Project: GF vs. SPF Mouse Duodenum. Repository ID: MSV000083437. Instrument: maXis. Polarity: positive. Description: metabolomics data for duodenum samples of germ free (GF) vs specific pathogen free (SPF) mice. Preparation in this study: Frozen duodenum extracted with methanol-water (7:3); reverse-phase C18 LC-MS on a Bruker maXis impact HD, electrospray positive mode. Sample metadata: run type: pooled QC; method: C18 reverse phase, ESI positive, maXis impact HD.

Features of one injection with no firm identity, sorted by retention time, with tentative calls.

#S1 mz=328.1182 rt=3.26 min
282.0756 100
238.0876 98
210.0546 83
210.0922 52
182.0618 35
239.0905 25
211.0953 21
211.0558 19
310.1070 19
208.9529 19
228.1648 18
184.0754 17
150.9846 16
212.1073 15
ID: Composition C18H18NO5+; not identified further. This scan alone may not settle the call.

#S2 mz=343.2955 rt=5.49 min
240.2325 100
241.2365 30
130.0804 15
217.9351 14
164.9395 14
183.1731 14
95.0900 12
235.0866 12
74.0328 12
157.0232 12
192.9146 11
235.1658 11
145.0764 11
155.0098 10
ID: Composition C19H39N2O3+; not identified further. Much of the strong signal is not assigned to this ion.

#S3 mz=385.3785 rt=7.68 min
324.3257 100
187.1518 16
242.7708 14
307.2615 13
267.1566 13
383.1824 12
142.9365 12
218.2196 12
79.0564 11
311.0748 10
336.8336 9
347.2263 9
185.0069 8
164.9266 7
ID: Composition C23H49N2O2+; not identified further. This scan alone may not settle the call.

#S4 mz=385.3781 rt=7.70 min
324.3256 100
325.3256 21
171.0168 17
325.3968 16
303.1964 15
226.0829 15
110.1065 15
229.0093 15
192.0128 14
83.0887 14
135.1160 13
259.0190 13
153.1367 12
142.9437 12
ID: Best ion formula, uncertain: C23H49N2O2+. Much of the strong signal is not assigned to this ion.

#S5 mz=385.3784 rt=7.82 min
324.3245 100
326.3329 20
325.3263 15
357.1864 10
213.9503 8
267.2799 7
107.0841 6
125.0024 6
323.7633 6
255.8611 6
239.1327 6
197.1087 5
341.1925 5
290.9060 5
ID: [M+H]+ of C23H48N2O2; a weak lead is N,N-dimethyl-3-(octadecanoylamino)propan-1-amine oxide, CCCCCCCCCCCCCCCCCC(=O)NCCC[N+](C)(C)[O-] or something close to it. Likely class: Fatty Acyls. This scan alone may not settle the call. (p = 0.54).
Structure candidates for C23H48N2O2 [M+H]+, most likely first: N,N-dimethyl-3-(octadecanoylamino)propan-1-amine oxide, CCCCCCCCCCCCCCCCCC(=O)NCCC[N+](C)(C)[O-], p=0.54; CC(C)CCCCCCCCCCCCCCC(=O)NCCC[N+](C)(C)[O-], p=0.05; other, p=0.41
Peaks: 324.3245 = C21H42NO+ loss of C2H7NO; 267.2799 = C17H35N2+ loss of C6H14O2

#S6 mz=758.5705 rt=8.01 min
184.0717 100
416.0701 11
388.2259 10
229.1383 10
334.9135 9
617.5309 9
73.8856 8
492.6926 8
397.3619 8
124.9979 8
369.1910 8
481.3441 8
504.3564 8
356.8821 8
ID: Composition C42H81NO8P+; not identified further.

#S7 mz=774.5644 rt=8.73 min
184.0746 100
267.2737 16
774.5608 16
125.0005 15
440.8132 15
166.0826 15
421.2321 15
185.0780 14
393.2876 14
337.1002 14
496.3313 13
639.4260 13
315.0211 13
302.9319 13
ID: Best ion formula, uncertain: C42H81NO9P+.

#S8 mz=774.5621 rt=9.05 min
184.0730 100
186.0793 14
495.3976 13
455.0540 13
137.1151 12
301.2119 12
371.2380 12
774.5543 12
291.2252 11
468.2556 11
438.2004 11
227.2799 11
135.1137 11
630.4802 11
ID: Likely the lipid PC 34:2;O (C42H80NO9P, [M+H]+). (p = 0.74).
Peaks: 630.4802 = C39H67O4P+•; 495.3976 = C30H56O3P+; 371.2380 = C27H31O+; 184.0730 = C5H15NO4P+

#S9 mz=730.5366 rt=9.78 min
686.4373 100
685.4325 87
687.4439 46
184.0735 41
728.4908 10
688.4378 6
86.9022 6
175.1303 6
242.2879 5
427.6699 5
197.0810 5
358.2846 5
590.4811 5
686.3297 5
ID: Best ion formula, uncertain: C40H77NO8P+. Much of the strong signal is not assigned to this ion.

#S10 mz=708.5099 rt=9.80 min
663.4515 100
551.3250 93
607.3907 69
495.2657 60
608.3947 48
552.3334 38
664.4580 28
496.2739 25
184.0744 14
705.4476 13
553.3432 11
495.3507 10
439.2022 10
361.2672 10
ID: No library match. Candidate ion formulas, none certain: C46H66N3O3+ (71% of fragment height). Precursor loses C2H7N to 663.4515.

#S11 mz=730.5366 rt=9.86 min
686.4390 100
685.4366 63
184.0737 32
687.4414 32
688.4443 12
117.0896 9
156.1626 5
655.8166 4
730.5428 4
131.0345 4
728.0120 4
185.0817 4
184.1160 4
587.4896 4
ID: Best ion formula, uncertain: C40H77NO8P+. This scan alone may not settle the call. Much of the strong signal is not assigned to this ion.

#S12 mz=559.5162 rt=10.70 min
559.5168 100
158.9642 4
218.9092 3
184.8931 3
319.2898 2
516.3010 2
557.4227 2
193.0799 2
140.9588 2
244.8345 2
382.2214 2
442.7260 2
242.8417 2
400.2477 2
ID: Best ion formula, uncertain: C34H68N2NaO2+. This ion alone may not settle the call.
